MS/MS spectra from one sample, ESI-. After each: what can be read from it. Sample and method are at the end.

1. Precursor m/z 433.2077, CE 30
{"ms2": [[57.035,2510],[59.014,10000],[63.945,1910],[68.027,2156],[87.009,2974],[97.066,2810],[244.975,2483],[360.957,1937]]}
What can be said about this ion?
Ion formula probably C20H33O10-. A better scan would help confirm this. Estimated probability 0.88. Retention 5.2 min.

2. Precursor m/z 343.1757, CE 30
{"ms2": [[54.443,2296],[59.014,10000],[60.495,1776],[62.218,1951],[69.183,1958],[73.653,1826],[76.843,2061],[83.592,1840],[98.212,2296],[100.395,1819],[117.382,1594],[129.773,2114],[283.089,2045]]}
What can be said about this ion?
Ion formula C17H27O7-; adduct and structure open. A better scan would help confirm this. Much of the strong signal is not assigned to this ion. The spectrum may be mixed. Retention 5.2 min.

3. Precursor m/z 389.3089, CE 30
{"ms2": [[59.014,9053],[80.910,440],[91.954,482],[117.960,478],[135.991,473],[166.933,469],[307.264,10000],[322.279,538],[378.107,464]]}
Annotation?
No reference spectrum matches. Tentative formulas, best first: C22H45O3S- (56% of fragment height). The first would be C22H46O3S as [M-H]-. The spectrum may be mixed. Retention 5.2 min.

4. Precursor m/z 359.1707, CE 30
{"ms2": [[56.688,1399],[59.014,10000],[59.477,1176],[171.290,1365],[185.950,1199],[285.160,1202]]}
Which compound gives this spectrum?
Ion formula probably C17H27O8-. Estimated probability 0.89. Retention 5.2 min.

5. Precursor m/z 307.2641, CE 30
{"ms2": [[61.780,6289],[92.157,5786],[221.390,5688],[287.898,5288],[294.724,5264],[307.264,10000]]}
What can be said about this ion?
Ion formula probably C20H35O2-. Another ion of the same compound would help confirm this. Much of the strong signal is not assigned to this ion. Retention 5.2 min.

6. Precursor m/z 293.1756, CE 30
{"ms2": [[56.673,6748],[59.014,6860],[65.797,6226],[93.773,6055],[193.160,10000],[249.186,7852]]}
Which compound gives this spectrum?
Ion formula C17H25O4-; adduct and structure open. Estimated probability 0.97. Retention 5.2 min.

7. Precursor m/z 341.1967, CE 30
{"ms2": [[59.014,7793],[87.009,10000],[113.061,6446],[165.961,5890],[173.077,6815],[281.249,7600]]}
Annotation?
Ion formula probably C18H29O6-. Estimated probability 0.65. The spectrum may be mixed. Retention 5.2 min.

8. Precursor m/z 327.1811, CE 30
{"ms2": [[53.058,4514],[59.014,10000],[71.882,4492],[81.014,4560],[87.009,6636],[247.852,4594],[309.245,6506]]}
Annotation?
Ion formula C17H27O6-; adduct and structure open. A better scan would help confirm this. The spectrum may be mixed. Retention 5.2 min.

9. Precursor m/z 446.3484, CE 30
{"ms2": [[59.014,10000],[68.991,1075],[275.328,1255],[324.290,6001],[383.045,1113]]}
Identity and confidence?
Ion formula probably C24H48NO6-. Estimated probability 0.84. Retention 5.2 min.

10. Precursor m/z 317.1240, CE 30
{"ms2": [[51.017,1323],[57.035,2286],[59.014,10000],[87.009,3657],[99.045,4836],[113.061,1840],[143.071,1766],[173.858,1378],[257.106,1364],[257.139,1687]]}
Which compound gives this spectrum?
Ion formula probably C14H21O8-. Estimated probability 0.57. The spectrum may be mixed. Retention 5.2 min.

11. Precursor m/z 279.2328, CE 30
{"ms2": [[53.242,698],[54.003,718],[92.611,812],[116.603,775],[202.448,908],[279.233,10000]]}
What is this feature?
Ion formula probably C18H31O2-. A better scan would help confirm this. Retention 5.2 min.

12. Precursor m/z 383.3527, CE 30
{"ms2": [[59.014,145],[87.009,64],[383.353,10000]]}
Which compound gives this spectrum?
Ion formula probably C24H47O3-. A better scan would help confirm this. Estimated probability 0.72. Retention 5.2 min.

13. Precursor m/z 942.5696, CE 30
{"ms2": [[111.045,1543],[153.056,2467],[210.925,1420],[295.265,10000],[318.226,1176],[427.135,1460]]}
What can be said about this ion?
Ion formula probably C49H85NO14P-. Another ion of the same compound would help confirm this. Estimated probability 0.61. Retention 5.2 min.

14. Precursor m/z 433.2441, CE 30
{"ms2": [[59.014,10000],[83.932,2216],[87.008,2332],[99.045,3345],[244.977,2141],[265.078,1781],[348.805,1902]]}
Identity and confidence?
Ion formula probably C21H37O9-. Estimated probability 0.62. The spectrum may be mixed. Retention 5.2 min.

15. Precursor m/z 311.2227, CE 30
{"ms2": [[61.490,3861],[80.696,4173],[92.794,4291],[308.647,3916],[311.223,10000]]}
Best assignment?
Ion formula probably C18H31O4-. A better scan would help confirm this. The spectrum may be mixed. Retention 5.2 min.

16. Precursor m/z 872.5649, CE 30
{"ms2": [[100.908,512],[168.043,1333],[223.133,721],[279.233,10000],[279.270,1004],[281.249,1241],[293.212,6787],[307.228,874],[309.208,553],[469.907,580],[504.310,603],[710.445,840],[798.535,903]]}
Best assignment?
Ion formula probably C46H83NO12P-. Class: Glycerophospholipids. Estimated probability 0.63. Retention 5.2 min.

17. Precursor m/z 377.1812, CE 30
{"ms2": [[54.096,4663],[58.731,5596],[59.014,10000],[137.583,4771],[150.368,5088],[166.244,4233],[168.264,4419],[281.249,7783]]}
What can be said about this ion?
Ion formula C17H29O9-; adduct and structure open. A better scan would help confirm this. Much of the strong signal is not assigned to this ion. The spectrum may be mixed. Retention 5.2 min.

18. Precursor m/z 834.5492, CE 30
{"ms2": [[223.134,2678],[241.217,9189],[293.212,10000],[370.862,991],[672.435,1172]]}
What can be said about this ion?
Ion formula probably C43H81NO12P-. Class: Glycerophospholipids. Estimated probability 0.71. Retention 5.2 min.

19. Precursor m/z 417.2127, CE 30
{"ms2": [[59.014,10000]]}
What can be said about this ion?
Ion formula probably C20H33O9-. A better scan would help confirm this. Estimated probability 0.89. The spectrum may be mixed. Retention 5.2 min.

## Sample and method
Source: Caenorhabditis elegans
MS platform: Thermo Orbitrap ID-X Tribrid
This injection: method: negative mode lipidomics, C18; genotype: wild type; time: day 1 adult; medium: NGM plates with OP50, 51 mM NaCl; material: whole worms (day 1 adults); sample source: C.Elegans tissue
Dataset: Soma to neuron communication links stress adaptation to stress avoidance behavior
